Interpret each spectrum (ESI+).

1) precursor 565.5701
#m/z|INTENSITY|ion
282.281|999|C18H36NO+
310.313|996|C20H40NO+
311.316|231|
327.339|222|C20H43N2O+
283.284|205|
309.327|200|C20H41N2+
299.307|195|C18H39N2O+
281.297|178|C18H37N2+
565.570|99|precursor
328.342|78|
300.309|44|
312.324|32|
80.949|19|
284.287|16|
Annotation: [M+H]+ of C36H72N2O2; probably N-[2-(hexadecanoylamino)ethyl]octadecanamide, CCCCCCCCCCCCCCCCCC(=O)NCCNC(=O)CCCCCCCCCCCCCCC or a near isomer. Class: Fatty Acyls. Estimated probability 0.73. Retention time: 9.7 min.
Chance of each structure for C36H72N2O2 [M+H]+: N-[2-(hexadecanoylamino)ethyl]octadecanamide, CCCCCCCCCCCCCCCCCC(=O)NCCNC(=O)CCCCCCCCCCCCCCC: 73% | none of these: 27%

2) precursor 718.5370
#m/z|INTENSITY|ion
282.281|999|C18H36NO+
339.291|502|C21H39O3+
283.285|170|
184.073|165|C5H15NO4P+
310.309|155|C20H40NO+
340.293|125|
311.264|119|
308.294|92|C20H38NO+
337.276|69|
338.281|57|C17H41NO3P+
184.893|43|
264.280|40|
576.499|37|
Annotation: C39H77NO8P+; most likely C39H76NO8P as [M+H]+. No structure assigned. Class: Glycerophospholipids. Estimated probability 0.79. Retention time: 9.5 min.
Chance of each structure for C39H76NO8P [M+H]+: CCCCCCCCC=CCCCCCCCC(=O)OCC(O)COP(=O)(O)OCCNC(=O)CCCCCCCCCCCCCCC: 23% | none of these: 77%

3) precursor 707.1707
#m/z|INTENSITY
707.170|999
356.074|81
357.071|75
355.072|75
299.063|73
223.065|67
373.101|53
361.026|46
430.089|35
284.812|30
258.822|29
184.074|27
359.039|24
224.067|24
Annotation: Reads as siloxane background ion. Estimated probability 0.95. Retention time: 9.4 min.

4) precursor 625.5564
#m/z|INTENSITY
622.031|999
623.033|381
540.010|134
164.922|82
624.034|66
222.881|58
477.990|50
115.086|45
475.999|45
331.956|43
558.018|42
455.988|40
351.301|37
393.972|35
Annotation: Ion formula C37H73N2O5+; adduct and structure open. Much of the strong signal is not assigned to this ion. Retention time: 9.3 min.

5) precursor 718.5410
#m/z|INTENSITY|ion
282.280|999|C18H36NO+
339.288|280|C21H39O3+
264.271|201|
310.314|160|
283.281|149|
311.260|146|
340.294|146|
337.275|122|C21H37O3+
308.296|74|C20H38NO+
311.313|72|
184.072|71|
265.275|52|
140.068|50|
338.279|47|
Annotation: Best ion formula, uncertain: C39H77NO8P+. Class: Glycerophospholipids. Estimated probability 0.79. Retention time: 9.6 min.

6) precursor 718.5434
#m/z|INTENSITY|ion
282.280|999|C18H36NO+
339.292|371|
184.074|201|C9H12O4+•
283.283|131|
310.308|128|
311.262|95|
308.298|84|
280.267|83|
340.296|74|
337.276|56|
264.270|54|C18H34N+
284.285|49|
311.313|45|
284.813|39|
Annotation: Tentatively the lipid HexCer 33:1;O4 (C39H75NO10, [M+H]+). Estimated probability 0.51. Retention time: 9.5 min.

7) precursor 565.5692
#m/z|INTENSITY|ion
282.280|999|C18H36NO+
310.312|840|C20H40NO+
299.309|342|
283.284|273|
311.315|250|
281.297|239|
327.338|213|C20H43N2O+
309.328|198|C20H41N2+
328.339|76|
300.311|52|
565.566|51|precursor
284.815|42|
563.382|35|
80.948|32|
Annotation: Best ion formula, uncertain: C36H73N2O2+. The call may need more than this one scan. Estimated probability 0.74. Retention time: 9.7 min.
Chance of each structure for C36H72N2O2 [M+H]+: N-[2-(hexadecanoylamino)ethyl]octadecanamide, CCCCCCCCCCCCCCCCCC(=O)NCCNC(=O)CCCCCCCCCCCCCCC: 10% | CCCCCCCCCCCCCCCC(=O)NCCN(CC)C(=O)CCCCCCCCCCCCCCC (in silico): 4% | none of these: 86%

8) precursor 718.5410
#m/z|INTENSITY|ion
282.280|999|C18H36NO+
339.291|449|C21H39O3+
283.283|200|
340.296|163|
310.312|149|C20H40NO+
337.280|115|
311.255|91|
184.074|77|C5H15NO4P+
313.280|75|
280.270|55|
309.306|48|
153.132|41|
312.269|41|C22H34N+
311.321|40|
Annotation: Best ion formula, uncertain: C39H77NO8P+. Class: Glycerophospholipids. Estimated probability 0.79. Retention time: 9.5 min.

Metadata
Organism or sample type: Homo sapiens
MS platform: maXis
Extract: methanol
Material: saliva
Time: time point 5
Study: SEED - Saliva Metabolomics
Accession: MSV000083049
